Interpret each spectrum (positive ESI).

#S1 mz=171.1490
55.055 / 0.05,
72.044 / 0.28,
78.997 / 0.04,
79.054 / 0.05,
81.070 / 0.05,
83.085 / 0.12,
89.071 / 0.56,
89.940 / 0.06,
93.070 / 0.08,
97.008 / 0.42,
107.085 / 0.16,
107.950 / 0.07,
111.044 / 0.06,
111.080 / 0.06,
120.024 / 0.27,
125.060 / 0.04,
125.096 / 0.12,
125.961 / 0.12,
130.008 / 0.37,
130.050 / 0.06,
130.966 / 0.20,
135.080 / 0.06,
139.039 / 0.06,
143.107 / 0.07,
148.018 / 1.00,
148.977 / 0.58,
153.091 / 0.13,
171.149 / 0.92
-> Ion formula probably C9H19N2O+. A better scan would help confirm this. Much of the strong signal is not assigned to this ion. It comes off at 133 s.

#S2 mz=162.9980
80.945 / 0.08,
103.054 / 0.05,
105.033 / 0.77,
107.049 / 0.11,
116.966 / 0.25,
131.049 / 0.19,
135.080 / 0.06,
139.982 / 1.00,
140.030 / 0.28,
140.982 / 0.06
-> Reads as inorganic or metal-containing ion. A better scan would help confirm this. (p = 0.78). It comes off at 134 s.

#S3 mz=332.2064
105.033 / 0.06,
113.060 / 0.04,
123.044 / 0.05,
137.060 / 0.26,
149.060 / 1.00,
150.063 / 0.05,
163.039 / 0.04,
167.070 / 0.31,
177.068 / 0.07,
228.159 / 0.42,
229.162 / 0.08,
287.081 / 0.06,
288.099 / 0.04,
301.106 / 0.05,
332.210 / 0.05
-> Ion formula probably C16H30NO6+. A better scan would help confirm this. (p = 0.76). It comes off at 134 s.
Peak formulas, by exact mass: 105.033 C7H5O+ | 113.060 C6H9O2+ | 123.044 C7H7O2+ | 137.060 C8H9O2+ (C8H21NO4 lost) | 149.060 C9H9O2+ (C7H21NO4 lost) | 163.039 C9H7O3+ (C7H23NO3 lost) | 167.070 C9H11O3+ (C7H19NO3 lost) | 228.159 C12H22NO3+ (C4H8O3 lost) | 332.210 C16H30NO6+ (precursor)

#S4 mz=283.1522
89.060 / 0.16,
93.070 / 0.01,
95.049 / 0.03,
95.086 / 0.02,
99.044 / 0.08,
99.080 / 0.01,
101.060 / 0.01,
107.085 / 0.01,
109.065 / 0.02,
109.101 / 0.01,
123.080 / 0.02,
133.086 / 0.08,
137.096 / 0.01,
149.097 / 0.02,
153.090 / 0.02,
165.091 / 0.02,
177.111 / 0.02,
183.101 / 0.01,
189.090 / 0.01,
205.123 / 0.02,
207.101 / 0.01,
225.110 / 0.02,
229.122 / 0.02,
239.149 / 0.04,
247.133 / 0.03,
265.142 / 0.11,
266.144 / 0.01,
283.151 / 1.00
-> Precursor loses H2O to 265.142. Low-mass fragments fit 137.096 C9H13O+, 133.086 C6H13O3+, 123.080 C8H11O+, 109.101 C8H13+, 109.065 C7H9O+, 107.085 C8H11+, 101.060 C5H9O2+, 99.080 C6H11O+, 99.044 C5H7O2+, 95.086 C7H11+, 95.049 C6H7O+, 93.070 C7H9+, 89.060 C4H9O2+. Possible markers: 133.086 (polyethylene glycol unit), 89.060 (polyethylene glycol unit). It comes off at 135 s.

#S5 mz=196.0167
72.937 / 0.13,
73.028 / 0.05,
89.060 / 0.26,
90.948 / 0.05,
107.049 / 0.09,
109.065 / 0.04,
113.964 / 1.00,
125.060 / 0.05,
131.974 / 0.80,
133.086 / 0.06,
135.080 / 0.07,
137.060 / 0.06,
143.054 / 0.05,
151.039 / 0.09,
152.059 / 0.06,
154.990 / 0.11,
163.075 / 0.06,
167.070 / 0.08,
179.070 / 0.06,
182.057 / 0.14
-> Reads as iron adduct ion (FeC6H10N3O+). (p = 0.52). It comes off at 135 s.

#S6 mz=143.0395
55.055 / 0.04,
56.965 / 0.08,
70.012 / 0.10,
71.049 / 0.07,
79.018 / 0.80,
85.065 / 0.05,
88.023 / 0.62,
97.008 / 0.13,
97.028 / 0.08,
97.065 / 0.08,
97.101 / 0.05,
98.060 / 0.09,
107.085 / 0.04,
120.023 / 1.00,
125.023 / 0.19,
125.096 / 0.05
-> Low-mass fragments fit 98.060 C5H8NO+, 97.065 C6H9O+, 71.049 C4H7O+. It comes off at 136 s.

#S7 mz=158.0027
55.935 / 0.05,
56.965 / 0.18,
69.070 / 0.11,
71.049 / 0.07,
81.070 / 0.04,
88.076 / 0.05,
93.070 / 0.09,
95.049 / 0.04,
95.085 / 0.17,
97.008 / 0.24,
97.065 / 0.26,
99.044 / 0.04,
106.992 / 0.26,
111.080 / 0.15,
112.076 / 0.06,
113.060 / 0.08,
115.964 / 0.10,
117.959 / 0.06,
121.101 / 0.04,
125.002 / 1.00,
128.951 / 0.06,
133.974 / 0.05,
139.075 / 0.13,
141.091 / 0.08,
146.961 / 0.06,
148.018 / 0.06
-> No confident match or formula. It comes off at 136 s.

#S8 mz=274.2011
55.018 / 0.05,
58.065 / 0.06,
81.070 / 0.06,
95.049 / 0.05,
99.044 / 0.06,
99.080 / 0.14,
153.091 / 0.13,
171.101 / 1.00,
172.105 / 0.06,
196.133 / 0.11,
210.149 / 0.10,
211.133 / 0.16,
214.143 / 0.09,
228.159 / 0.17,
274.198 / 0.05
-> C14H28NO4+; most likely C14H24O4 as [M+NH4]+. No structure assigned. (p = 0.75). It comes off at 139 s.
Peak formulas, by exact mass: 55.018 C3H3O+ | 81.070 C6H9+ (C8H19NO4 lost) | 95.049 C6H7O+ (C8H21NO3 lost) | 99.044 C5H7O2+ (C9H21NO2 lost) | 99.080 C6H11O+ (C8H17NO3 lost) | 171.101 C9H15O3+ (C5H13NO lost) | 196.133 C11H18NO2+ (C3H10O2 lost) | 210.149 C12H20NO2+ (C2H8O2 lost) | 211.133 C12H19O3+ (C2H9NO lost) | 214.143 C11H20NO3+ (C3H8O lost) | 228.159 C12H22NO3+ (C2H6O lost) | 274.198 C14H28NO4+ (precursor)

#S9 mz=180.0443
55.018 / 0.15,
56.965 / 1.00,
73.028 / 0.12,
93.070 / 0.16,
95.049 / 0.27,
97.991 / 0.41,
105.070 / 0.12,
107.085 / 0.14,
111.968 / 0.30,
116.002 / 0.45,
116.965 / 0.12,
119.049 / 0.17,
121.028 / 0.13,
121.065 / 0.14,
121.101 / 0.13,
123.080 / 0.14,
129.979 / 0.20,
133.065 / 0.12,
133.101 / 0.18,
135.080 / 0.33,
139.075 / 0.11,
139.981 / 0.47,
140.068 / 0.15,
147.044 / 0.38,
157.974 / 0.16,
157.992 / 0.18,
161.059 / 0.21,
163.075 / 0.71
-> Low-mass fragments fit 105.070 C8H9+, 73.028 C3H5O2+, 55.018 C3H3O+. It comes off at 143 s.

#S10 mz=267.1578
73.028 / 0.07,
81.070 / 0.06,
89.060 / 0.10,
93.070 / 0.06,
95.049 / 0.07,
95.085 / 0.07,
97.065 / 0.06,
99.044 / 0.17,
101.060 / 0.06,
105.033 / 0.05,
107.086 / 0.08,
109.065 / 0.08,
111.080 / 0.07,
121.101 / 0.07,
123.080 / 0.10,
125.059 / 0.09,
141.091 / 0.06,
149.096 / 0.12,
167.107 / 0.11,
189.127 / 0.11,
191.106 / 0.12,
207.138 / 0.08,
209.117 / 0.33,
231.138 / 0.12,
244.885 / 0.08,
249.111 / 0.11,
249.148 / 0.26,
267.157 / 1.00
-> Precursor loses H2O to 249.148, 2 H2O to 231.138, C2H4O2 to 207.138, C6H10O4 to 121.101. Tentative formulas, best first: C15H23O4+ (91% of fragment height). If C15H23O4+: main product ions: 249.148 C15H21O3+, 231.138 C15H19O2+, 209.117 C12H17O3+, 207.138 C13H19O2+, 191.106 C12H15O2+, 189.127 C13H17O+, 167.107 C10H15O2+, 149.096 C10H13O+, 141.091 C8H13O2+, 125.059 C7H9O2+, 123.080 C8H11O+, 121.101 C9H13+, 111.080 C7H11O+, 109.065 C7H9O+, 107.086 C8H11+, 105.033 C7H5O+, 101.060 C5H9O2+, 99.044 C5H7O2+, 97.065 C6H9O+, 95.085 C7H11+, 95.049 C6H7O+, 93.070 C7H9+, 81.070 C6H9+, 73.028 C3H5O2+. It comes off at 145 s.

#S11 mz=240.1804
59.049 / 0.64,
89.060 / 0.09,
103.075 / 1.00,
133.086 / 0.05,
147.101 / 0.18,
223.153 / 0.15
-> Likely Tetraglyme, COCCOCCOCCOCCOC (C10H22O5, [M+NH4]+). (p = 0.79). It comes off at 149 s.
Structure candidates for C10H22O5 [M+NH4]+, most likely first: Tetraglyme, COCCOCCOCCOCCOC (79%) | something else (21%)
Peak formulas, by exact mass: 59.049 C3H7O+ (C7H19NO4 lost) | 89.060 C4H9O2+ (C6H17NO3 lost) | 103.075 C5H11O2+ (C5H15NO3 lost) | 147.101 C7H15O3+ (C3H11NO2 lost) | 223.153 C10H23O5+ (NH3 lost)

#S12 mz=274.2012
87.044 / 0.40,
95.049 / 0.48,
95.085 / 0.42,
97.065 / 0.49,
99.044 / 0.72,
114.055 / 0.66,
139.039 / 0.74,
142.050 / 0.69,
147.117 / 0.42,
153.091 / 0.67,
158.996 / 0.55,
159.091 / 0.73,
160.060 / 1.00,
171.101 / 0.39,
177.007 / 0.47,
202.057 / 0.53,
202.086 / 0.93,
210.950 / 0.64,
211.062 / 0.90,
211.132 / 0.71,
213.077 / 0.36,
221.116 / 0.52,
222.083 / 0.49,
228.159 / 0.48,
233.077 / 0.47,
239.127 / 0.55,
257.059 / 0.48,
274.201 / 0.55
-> Ion formula probably C14H28NO4+. A better scan would help confirm this. (p = 0.76). It comes off at 151 s.
Peak formulas, by exact mass: 87.044 C4H7O2+ (C10H21NO2 lost) | 95.049 C6H7O+ (C8H21NO3 lost) | 95.085 C7H11+ (C7H17NO4 lost) | 97.065 C6H9O+ (C8H19NO3 lost) | 99.044 C5H7O2+ (C9H21NO2 lost) | 139.039 C7H7O3+ (C7H21NO lost) | 147.117 C11H15+ (C3H13NO4 lost) | 160.060 C6H10NO4+ (C8H18 lost) | 171.101 C9H15O3+ (C5H13NO lost) | 211.132 C12H19O3+ (C2H9NO lost) | 228.159 C12H22NO3+ (C2H6O lost) | 274.201 C14H28NO4+ (precursor)

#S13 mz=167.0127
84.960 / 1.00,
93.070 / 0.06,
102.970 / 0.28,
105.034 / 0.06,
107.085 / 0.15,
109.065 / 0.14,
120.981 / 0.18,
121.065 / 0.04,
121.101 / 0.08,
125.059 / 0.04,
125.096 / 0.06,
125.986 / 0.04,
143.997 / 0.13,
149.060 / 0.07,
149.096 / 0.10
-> Reads as inorganic or metal-containing ion. A better scan would help confirm this. (p = 0.78). It comes off at 152 s.

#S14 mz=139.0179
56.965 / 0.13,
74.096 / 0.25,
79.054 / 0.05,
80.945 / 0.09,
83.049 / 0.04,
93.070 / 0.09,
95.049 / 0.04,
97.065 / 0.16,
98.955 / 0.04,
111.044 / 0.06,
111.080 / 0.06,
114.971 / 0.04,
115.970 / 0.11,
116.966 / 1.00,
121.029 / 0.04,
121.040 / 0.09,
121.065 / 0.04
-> Not annotated. It comes off at 152 s.

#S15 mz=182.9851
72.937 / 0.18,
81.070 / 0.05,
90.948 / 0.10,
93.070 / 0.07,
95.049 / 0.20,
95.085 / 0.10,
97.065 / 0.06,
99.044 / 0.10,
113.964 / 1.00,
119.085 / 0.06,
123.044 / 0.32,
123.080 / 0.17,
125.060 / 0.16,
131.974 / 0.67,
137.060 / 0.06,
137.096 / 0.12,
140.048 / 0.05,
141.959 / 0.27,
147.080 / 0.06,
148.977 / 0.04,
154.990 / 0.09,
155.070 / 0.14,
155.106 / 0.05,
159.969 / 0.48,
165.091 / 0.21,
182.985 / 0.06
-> Reads as iron adduct ion (FeC5H7N2O2+). (p = 0.88). It comes off at 153 s.

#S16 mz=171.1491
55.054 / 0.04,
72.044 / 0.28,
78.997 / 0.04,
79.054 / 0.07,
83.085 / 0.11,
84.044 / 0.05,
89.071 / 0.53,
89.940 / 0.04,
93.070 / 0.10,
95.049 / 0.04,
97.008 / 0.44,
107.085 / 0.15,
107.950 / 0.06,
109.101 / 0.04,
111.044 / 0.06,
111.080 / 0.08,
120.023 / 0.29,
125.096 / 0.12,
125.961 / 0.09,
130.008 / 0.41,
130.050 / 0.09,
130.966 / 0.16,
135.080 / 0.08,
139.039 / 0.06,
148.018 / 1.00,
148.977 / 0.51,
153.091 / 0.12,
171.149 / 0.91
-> Ion formula probably C9H19N2O+. A better scan would help confirm this. Much of the strong signal is not assigned to this ion. It comes off at 155 s.

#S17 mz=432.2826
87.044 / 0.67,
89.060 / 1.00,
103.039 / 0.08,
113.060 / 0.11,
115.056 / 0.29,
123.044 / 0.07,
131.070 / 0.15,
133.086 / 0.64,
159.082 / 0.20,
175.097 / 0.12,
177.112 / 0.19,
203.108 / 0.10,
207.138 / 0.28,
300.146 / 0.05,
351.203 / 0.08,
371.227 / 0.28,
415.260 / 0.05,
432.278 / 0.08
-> Low-mass fragments fit 133.086 C6H13O3+, 131.070 C6H11O3+, 123.044 C7H7O2+, 113.060 C6H9O2+, 103.039 C4H7O3+, 89.060 C4H9O2+, 87.044 C4H7O2+. Possible markers: 133.086 (polyethylene glycol unit), 89.060 (polyethylene glycol unit). It comes off at 155 s.

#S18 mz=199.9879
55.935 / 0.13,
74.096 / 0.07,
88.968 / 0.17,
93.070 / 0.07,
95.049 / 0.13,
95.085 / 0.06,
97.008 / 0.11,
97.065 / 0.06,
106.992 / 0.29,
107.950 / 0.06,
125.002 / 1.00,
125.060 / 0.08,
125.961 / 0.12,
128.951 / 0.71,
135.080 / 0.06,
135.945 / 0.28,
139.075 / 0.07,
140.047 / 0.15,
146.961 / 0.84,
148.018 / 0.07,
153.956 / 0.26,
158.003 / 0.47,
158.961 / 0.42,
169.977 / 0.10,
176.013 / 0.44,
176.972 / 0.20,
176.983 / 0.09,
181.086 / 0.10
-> Reads as iron adduct ion (FeC5H8N2O3+). (p = 0.95). It comes off at 156 s.

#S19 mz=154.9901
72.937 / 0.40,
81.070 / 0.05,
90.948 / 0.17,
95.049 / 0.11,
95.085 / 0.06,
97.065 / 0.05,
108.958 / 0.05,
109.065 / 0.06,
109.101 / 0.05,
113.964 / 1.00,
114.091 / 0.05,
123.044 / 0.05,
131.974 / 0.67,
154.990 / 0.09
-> Reads as inorganic or metal-containing ion. (p = 0.80). It comes off at 157 s.

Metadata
Source given for the study: built environment
Mass spectrometer: Q Exactive
Extract: 50% ethanol
Setting: office building
Material: wood surface swab
Surface location: couch_Rarmrest
Method: C18 positive ESI Q Exactive Plus
Project: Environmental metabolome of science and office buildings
